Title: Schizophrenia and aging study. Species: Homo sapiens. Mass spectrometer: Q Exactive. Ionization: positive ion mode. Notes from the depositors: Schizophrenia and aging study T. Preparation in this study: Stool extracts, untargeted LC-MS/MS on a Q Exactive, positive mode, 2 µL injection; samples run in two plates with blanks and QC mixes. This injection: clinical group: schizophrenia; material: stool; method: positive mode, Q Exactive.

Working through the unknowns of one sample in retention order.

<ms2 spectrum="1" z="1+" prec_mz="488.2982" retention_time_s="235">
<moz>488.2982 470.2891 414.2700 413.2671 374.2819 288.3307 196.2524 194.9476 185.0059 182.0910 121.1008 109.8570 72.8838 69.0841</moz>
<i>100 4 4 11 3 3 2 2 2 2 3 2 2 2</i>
<ann>"precursor" "C26H41NNaO5+ (loss of H2O)" "" "C24H38NaO4+ (loss of C2H5NO2)" "" "" "" "" "C5H6NaO6+" "" "C9H13+" "" "" ""</ann>
</ms2>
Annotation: [M+Na]+ of C26H43NO6; a weak lead is glycocholic acid, CC(CCC(=O)NCC(=O)O)C1CCC2C3C(O)CC4CC(O)CCC4(C)C3CC(O)C12C or something close to it. Estimated probability 0.60.
Candidates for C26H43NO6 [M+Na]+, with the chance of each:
- glycocholic acid, CC(CCC(=O)NCC(=O)O)C1CCC2C3C(O)CC4CC(O)CCC4(C)C3CC(O)C12C, p=29%
- CC(CCC(=O)NCC(=O)O)C1CCC2C3CC(O)C4CC(O)CCC4(C)C3CC(O)C12C, p=14%
- CC(CCC(=O)NCC(=O)O)C1CCC2C3(O)CCC4CC(O)CCC4(C)C3CC(O)C12C, p=5%
- glycohyocholic acid, CC(CCC(=O)NCC(=O)O)C1CCC2C3C(O)C(O)C4CC(O)CCC4(C)C3CCC12C, p=3%
- none of these, p=49%

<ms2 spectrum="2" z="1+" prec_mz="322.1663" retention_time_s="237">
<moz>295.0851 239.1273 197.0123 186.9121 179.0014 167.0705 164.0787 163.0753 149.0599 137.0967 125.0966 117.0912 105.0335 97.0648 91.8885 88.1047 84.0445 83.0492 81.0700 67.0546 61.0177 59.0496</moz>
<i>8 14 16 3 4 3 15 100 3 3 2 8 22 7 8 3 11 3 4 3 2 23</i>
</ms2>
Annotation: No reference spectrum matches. No confident formula. By mass alone: 117.0912 C6H13O2+, 97.0648 C6H9O+, 84.0445 C4H6NO+, 59.0496 C3H7O+.

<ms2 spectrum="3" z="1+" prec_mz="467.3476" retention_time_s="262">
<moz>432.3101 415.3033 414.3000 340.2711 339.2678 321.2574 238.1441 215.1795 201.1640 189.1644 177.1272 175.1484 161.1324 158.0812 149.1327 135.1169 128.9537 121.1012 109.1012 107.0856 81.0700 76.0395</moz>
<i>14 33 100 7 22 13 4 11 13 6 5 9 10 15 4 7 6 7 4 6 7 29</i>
<ann>"C26H42NO4+ (loss of H2O + NH3)" "" "C26H40NO3+ (loss of 2 H2O + NH3)" "" "C24H35O+ (loss of C2H12N2O4)" "C24H33+ (loss of C2H14N2O5)" "C13H20NO3+" "C16H23+" "C15H21+" "C14H21+" "C12H17O+" "C13H19+" "C12H17+" "C7H12NO3+" "C11H17+" "C10H15+" "" "C9H13+" "C8H13+" "C8H11+" "C6H9+" "C2H6NO2+"</ann>
</ms2>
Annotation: [M+NH4]+ of C26H43NO5; probably Glycoursodeoxycholic acid, CC(CCC(=O)NCC(=O)O)C1CCC2C3C(O)CC4CC(O)CCC4(C)C3CCC12C or a near isomer. Estimated probability 0.83.

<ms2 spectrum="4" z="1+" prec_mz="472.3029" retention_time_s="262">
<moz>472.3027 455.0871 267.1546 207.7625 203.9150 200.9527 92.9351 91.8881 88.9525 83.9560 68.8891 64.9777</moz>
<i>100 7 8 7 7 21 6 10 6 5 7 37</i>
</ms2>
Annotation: Composition C26H43NNaO5+; not identified further. This scan alone may not settle the call.

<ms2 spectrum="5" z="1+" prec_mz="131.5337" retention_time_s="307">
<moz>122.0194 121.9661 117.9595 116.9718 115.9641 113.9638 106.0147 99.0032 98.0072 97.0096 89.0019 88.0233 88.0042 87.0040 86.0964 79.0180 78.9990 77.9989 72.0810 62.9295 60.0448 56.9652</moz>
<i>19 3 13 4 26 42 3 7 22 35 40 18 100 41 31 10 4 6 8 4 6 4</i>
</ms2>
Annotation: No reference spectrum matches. No confident formula.

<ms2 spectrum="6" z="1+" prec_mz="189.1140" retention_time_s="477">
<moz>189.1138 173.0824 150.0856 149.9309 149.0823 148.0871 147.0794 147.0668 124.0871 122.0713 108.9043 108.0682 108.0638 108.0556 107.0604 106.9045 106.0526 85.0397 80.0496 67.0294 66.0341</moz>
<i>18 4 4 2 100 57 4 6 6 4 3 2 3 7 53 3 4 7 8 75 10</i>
<ann>"precursor" "C9H9N4+ (loss of CH4)" "" "" "C7H9N4+ (loss of C3H4)" "C8H10N3+ (loss of C2H3N)" "" "C7H7N4+ (loss of C3H6)" "C6H10N3+ (loss of C4H3N)" "C6H8N3+ (loss of C4H5N)" "" "" "" "C5H6N3+ (loss of C5H7N)" "C6H7N2+ (loss of C4H6N2)" "" "" "" "C5H6N+ (loss of C5H7N3)" "C3H3N2+ (loss of C7H10N2)" "C4H4N+ (loss of C6H9N3)"</ann>
</ms2>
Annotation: Tentative composition C10H13N4+. Estimated probability 0.69.

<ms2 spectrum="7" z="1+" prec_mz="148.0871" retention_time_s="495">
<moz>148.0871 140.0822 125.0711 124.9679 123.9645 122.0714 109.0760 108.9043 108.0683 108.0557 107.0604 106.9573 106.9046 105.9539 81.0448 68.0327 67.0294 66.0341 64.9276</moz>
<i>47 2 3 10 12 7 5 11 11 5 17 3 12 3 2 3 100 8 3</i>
<ann>"precursor" "" "" "" "" "C6H8N3+ (loss of C2H2)" "C6H9N2+ (loss of C2HN)" "" "C6H8N2+•" "C5H6N3+ (loss of C3H4)" "C6H7N2+ (loss of C2H3N)" "" "" "" "" "" "C3H3N2+ (loss of C5H7N)" "C4H4N+ (loss of C4H6N2)" ""</ann>
</ms2>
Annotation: Tentative composition C8H10N3+. Estimated probability 0.88.

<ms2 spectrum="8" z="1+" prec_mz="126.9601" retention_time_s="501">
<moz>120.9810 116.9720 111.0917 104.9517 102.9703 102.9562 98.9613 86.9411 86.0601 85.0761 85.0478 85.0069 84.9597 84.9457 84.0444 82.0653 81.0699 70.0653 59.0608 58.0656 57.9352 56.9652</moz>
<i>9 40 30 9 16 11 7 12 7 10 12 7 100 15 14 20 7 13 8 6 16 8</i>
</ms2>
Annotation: Reads as inorganic or metal-containing ion. Estimated probability 0.80.

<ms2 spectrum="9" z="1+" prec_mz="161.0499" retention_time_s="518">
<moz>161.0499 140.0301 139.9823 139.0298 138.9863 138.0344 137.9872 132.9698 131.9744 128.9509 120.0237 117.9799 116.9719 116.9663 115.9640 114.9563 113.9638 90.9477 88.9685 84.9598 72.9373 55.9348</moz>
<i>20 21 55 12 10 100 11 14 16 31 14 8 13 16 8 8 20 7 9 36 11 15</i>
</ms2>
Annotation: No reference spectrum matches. No confident formula.
